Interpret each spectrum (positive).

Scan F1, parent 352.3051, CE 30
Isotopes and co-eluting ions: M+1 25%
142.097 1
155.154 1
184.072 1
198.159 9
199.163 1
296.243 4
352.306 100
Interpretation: Candidate ion formulas, none certain: C19H38N5O+ 0.72. If right, neutral C19H37N5O, [M+H]+. If C19H38N5O+: assigned ions: 296.243 C15H30N5O+, 198.159 C10H20N3O+, 155.154 C9H19N2+, 142.097 C6H12N3O+. Losses from the precursor: C4H8 to 296.243. RT 11.0 min.

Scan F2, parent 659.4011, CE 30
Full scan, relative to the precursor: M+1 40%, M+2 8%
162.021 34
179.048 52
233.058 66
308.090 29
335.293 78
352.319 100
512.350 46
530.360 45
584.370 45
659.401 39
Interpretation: Losses from the precursor: C5H7NO3 to 530.360. RT 10.7 min.

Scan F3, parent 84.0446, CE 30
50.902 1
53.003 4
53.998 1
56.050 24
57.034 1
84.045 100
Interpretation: Losses from the precursor: CO to 56.050. The spectrum may be mixed. RT 10.7 min.

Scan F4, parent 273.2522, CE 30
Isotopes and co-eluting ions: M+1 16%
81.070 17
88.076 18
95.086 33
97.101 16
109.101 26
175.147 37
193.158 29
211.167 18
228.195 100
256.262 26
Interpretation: Losses from the precursor: C2H7N to 228.195. Fragments with one fitting formula: 97.101 C7H13+, 88.076 C4H10NO+. RT 11.0 min.

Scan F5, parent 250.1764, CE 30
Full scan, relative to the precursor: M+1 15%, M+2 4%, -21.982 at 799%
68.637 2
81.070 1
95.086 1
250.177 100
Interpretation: Composition C13H25NNaO2+; not identified further. This ion alone may not settle the call. RT 11.1 min.

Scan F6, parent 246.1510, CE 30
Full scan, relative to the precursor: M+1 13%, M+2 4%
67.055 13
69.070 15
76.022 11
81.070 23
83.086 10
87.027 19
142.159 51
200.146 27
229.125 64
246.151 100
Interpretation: [M+H]+ of C12H23NO2S, probably 2-octyl-1,3-thiazolidine-4-carboxylic acid, CCCCCCCCC1NC(C(=O)O)CS1. Class: Carboxylic acids and derivatives. RT 10.5 min.
Possible structures for C12H23NO2S [M+H]+ (probability): 2-octyl-1,3-thiazolidine-4-carboxylic acid, CCCCCCCCC1NC(C(=O)O)CS1: 0.70; other: 0.30
Peak assignments: 246.151 C12H24NO2S+ (precursor); 229.125 C12H21O2S+ (loss of NH3); 200.146 C11H22NS+ (loss of CH2O2); 142.159 C9H20N+ (loss of C3H4O2S); 87.027 C4H7S+ (loss of C8H17NO2); 83.086 C6H11+ (loss of C6H13NO2S); 81.070 C6H9+ (loss of C6H15NO2S); 76.022 C2H6NS+ (loss of C10H18O2); 69.070 C5H9+ (loss of C7H15NO2S); 67.055 C5H7+ (loss of C7H17NO2S)

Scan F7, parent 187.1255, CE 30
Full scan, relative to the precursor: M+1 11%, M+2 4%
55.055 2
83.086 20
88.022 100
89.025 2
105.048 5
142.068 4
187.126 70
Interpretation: [M+H]+ of C9H18N2S, probably 3-cyclohexyl-1,1-dimethylthiourea, CN(C)C(=S)NC1CCCCC1. RT 11.0 min.
Possible structures for C9H18N2S [M+H]+ (probability): 3-cyclohexyl-1,1-dimethylthiourea, CN(C)C(=S)NC1CCCCC1: 0.75; other: 0.25
Peak assignments: 187.126 C9H19N2S+ (precursor); 142.068 C7H12NS+ (loss of C2H7N); 105.048 C3H9N2S+ (loss of C6H10); 88.022 C3H6NS+ (loss of C6H13N); 83.086 C6H11+ (loss of C3H8N2S)

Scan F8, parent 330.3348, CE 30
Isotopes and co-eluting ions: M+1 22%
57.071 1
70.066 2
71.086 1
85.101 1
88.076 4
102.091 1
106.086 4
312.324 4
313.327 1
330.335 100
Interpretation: Composition C20H44NO2+; not identified further. RT 11.1 min.
Peak assignments: 330.335 C20H44NO2+ (precursor); 85.101 C6H13+; 71.086 C5H11+; 57.071 C4H9+

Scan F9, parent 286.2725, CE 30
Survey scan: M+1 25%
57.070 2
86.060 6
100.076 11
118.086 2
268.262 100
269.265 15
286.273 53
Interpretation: Ion C17H36NO2+, likely [M+H]+ of C17H35NO2; structure open. RT 10.6 min.
Peak assignments: 286.273 C17H36NO2+ (precursor); 268.262 C17H34NO+ (loss of H2O); 100.076 C5H10NO+ (loss of C12H26O); 86.060 C4H8NO+

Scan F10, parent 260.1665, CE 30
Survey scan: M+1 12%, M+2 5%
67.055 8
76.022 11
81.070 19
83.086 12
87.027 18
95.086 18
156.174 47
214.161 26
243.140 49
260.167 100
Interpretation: [M+H]+ of C13H25NO2S; best candidate, uncertain: 2-nonyl-1,3-thiazolidine-4-carboxylic acid, CCCCCCCCCC1NC(C(=O)O)CS1. Class: Carboxylic acids and derivatives. RT 11.1 min.
Possible structures for C13H25NO2S [M+H]+ (probability): 2-nonyl-1,3-thiazolidine-4-carboxylic acid, CCCCCCCCCC1NC(C(=O)O)CS1: 0.58; other: 0.42
Peak assignments: 260.167 C13H26NO2S+ (precursor); 243.140 C13H23O2S+ (loss of NH3); 214.161 C12H24NS+ (loss of CH2O2); 156.174 C10H22N+ (loss of C3H4O2S); 95.086 C7H11+ (loss of C6H15NO2S); 87.027 C4H7S+ (loss of C9H19NO2); 83.086 C6H11+ (loss of C7H15NO2S); 81.070 C6H9+ (loss of C7H17NO2S); 76.022 C2H6NS+ (loss of C11H20O2); 67.055 C5H7+ (loss of C8H19NO2S)

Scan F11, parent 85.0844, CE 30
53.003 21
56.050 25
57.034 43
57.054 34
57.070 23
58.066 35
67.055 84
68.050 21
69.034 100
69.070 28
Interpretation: Losses from the precursor: C2H4 to 57.054. RT 11.1 min.

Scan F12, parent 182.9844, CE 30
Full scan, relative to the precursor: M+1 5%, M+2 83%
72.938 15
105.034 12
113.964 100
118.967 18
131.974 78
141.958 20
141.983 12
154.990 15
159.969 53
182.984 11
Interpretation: Reads as inorganic or metal-containing ion. RT 10.8 min.

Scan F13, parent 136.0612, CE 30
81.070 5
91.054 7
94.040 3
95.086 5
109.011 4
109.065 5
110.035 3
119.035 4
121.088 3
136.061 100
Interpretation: Composition C5H6N5+; not identified further. The spectrum may be mixed. RT 10.6 min.

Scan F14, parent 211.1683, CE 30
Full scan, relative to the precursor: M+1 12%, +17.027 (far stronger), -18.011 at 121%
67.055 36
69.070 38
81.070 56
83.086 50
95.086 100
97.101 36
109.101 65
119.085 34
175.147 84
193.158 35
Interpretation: Likely the lipid FA 13:1;O (C13H24O3, [M+H-H2O]+). RT 11.0 min.
Peak assignments: 193.158 C13H21O+ (loss of H2O); 175.147 C13H19+ (loss of 2 H2O); 109.101 C8H13+ (loss of C5H10O2); 97.101 C7H13+ (loss of C6H10O2); 95.086 C7H11+ (loss of C6H12O2); 83.086 C6H11+ (loss of C7H12O2); 81.070 C6H9+ (loss of C7H14O2); 69.070 C5H9+ (loss of C8H14O2); 67.055 C5H7+ (loss of C8H16O2)

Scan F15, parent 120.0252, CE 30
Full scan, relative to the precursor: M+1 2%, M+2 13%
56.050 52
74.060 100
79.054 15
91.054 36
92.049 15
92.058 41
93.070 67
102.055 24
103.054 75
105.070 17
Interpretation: Not annotated. RT 10.7 min.

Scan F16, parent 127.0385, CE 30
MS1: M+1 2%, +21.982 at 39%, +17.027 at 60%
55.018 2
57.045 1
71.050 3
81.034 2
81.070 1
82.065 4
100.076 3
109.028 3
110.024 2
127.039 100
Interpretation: Losses from the precursor: H2O to 109.028, CH2O2 to 81.034. Fragments with one fitting formula: 109.028 C6H5O2+, 81.034 C5H5O+. RT 10.6 min.

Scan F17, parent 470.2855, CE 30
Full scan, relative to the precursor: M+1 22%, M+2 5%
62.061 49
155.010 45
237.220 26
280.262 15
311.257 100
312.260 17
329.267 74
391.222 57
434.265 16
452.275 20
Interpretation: No confident match or formula. RT 10.9 min.

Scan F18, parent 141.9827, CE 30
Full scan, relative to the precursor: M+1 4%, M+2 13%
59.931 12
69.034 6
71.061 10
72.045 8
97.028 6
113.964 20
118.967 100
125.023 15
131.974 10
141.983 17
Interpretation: Likely copper adduct ion: CuC6H7+. RT 10.8 min.

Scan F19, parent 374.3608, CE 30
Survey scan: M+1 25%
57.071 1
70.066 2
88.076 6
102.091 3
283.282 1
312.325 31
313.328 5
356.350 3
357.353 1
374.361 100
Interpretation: Composition C22H48NO3+; not identified further. RT 11.1 min.

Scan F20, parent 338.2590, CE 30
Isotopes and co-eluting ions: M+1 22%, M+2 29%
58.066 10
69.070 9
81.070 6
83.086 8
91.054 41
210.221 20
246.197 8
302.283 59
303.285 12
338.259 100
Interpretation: Losses from the precursor: HCl to 302.283. Fragments with one fitting formula: 91.054 C7H7+, 83.086 C6H11+, 81.070 C6H9+. RT 10.8 min.

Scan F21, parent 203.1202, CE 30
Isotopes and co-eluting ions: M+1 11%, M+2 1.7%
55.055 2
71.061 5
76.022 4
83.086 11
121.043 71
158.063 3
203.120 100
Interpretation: Ion C9H19N2OS+, likely [M+H]+ of C9H18N2OS; structure open. RT 11.0 min.
Peak assignments: 203.120 C9H19N2OS+ (precursor); 121.043 C3H9N2OS+ (loss of C6H10); 83.086 C6H11+ (loss of C3H8N2OS); 76.022 C2H6NS+ (loss of C7H13NO); 71.061 C3H7N2+ (loss of C6H12OS)

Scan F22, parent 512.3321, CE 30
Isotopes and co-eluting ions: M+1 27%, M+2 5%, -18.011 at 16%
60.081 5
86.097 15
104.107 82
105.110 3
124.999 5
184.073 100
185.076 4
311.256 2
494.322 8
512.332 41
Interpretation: A weak lead: LPC 16:0;O, C24H50NO8P, [M+H]+. RT 10.9 min.
Peak assignments: 512.332 C24H51NO8P+ (precursor); 184.073 C5H15NO4P+; 124.999 C2H6O4P+; 104.107 C5H14NO+; 86.097 C5H12N+; 60.081 C3H10N+

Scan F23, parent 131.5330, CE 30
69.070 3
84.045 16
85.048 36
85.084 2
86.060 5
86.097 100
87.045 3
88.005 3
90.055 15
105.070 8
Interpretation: No annotation. RT 10.8 min.

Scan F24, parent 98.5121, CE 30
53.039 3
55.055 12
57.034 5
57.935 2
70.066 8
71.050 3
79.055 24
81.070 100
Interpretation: Not annotated. The spectrum may be mixed. RT 11.1 min.

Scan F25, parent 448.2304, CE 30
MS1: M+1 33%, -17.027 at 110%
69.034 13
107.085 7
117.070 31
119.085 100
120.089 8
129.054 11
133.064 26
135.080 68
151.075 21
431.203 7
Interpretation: Ion C24H34NO7+, likely [M+NH4]+ of C24H30O7; structure open. RT 10.8 min.
Peak assignments: 151.075 C9H11O2+; 135.080 C9H11O+; 133.064 C9H9O+; 129.054 C6H9O3+; 119.085 C9H11+; 117.070 C9H9+; 107.085 C8H11+; 69.034 C4H5O+

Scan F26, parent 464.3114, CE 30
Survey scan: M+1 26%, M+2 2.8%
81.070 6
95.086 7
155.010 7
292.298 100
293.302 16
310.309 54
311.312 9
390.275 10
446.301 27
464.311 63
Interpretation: Composition C23H47NO6P+; not identified further. RT 11.0 min.

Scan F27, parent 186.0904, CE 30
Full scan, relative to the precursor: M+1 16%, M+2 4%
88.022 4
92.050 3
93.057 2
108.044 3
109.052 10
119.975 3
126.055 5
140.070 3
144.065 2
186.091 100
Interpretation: [M+H]+ of C12H11NO, probably 4-Hydroxydiphenylamine, Oc1ccc(Nc2ccccc2)cc1. RT 10.9 min.
Possible structures for C12H11NO [M+H]+ (probability): 4-Hydroxydiphenylamine, Oc1ccc(Nc2ccccc2)cc1: 0.72; other: 0.28
Peak assignments: 186.091 C12H12NO+ (precursor); 109.052 C6H7NO+•; 108.044 C6H6NO+ (loss of C6H6); 93.057 C6H7N+•; 92.050 C6H6N+ (loss of C6H6O)

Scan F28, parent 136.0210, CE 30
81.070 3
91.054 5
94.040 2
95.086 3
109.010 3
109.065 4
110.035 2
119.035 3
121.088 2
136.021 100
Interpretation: Composition C7H6NS+; not identified further. This scan alone may not settle the call. The spectrum may be mixed. RT 10.6 min.

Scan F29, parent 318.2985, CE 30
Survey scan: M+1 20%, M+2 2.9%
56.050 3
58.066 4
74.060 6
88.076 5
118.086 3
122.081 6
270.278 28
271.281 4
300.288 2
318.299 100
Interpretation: [M+H]+ of C18H39NO3; a weak lead is N,N-bis(2-hydroxyethyl)tetradecan-1-amine oxide, CCCCCCCCCCCCCC[N+]([O-])(CCO)CCO or something close to it. Class: Organonitrogen compounds. RT 10.7 min.
Possible structures for C18H39NO3 [M+H]+ (probability): N,N-bis(2-hydroxyethyl)tetradecan-1-amine oxide, CCCCCCCCCCCCCC[N+]([O-])(CCO)CCO: 0.69; other: 0.31
Peak assignments: 318.299 C18H40NO3+ (precursor); 270.278 C17H36NO+ (loss of CH4O2); 122.081 C4H12NO3+ (loss of C14H28); 118.086 C5H12NO2+; 88.076 C4H10NO+; 74.060 C3H8NO+; 58.066 C3H8N+; 56.050 C3H6N+

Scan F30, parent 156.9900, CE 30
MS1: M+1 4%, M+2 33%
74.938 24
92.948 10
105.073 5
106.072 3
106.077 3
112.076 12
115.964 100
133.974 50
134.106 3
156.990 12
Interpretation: Reads as inorganic or metal-containing ion. This scan alone may not settle the call. RT 10.8 min.

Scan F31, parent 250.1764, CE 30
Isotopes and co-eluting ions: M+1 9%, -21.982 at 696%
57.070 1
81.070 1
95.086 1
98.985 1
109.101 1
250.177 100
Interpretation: Composition C13H25NNaO2+; not identified further. Class: Fatty Acyls. This ion alone may not settle the call. RT 11.0 min.
Peak assignments: 250.177 C13H25NNaO2+ (precursor); 109.101 C8H13+ (loss of C5H12NNaO2); 95.086 C7H11+ (loss of C6H14NNaO2); 81.070 C6H9+ (loss of C7H16NNaO2); 57.070 C4H9+ (loss of C9H16NNaO2)

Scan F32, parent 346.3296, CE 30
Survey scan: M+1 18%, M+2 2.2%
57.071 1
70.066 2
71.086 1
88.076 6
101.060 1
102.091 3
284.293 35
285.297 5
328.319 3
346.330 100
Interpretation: Composition C20H44NO3+; not identified further. RT 10.7 min.

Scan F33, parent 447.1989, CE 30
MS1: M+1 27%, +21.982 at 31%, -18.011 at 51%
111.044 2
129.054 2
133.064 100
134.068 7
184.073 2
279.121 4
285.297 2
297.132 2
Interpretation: Ion C24H31O8+, likely [M+H]+ of C24H30O8; structure open. Class: Benzene and substituted derivatives. RT 10.9 min.
Peak assignments: 133.064 C9H9O+

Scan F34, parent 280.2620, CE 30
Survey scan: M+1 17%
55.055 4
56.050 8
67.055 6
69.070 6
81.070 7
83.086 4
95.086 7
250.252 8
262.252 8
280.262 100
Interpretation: A weak lead: SPB 18:2;O2, C18H35NO2, [M+H-H2O]+. RT 10.6 min.
Peak assignments: 280.262 C18H34NO+ (precursor); 262.252 C18H32N+ (loss of H2O); 250.252 C17H32N+ (loss of CH2O); 95.086 C7H11+ (loss of C11H23NO); 83.086 C6H11+ (loss of C12H23NO); 81.070 C6H9+ (loss of C12H25NO); 69.070 C5H9+; 67.055 C5H7+; 56.050 C3H6N+; 55.055 C4H7+

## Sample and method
Species: Homo sapiens
Run details: method: positive mode, HSS T3 reversed phase; treatment: nicotinamide 10 mM for 6 h, then pyruvate deprivation; strain: RKO; material: colorectal cancer cells; time: 72 h pyruvate deprivation; genotype: wild-type
Dataset: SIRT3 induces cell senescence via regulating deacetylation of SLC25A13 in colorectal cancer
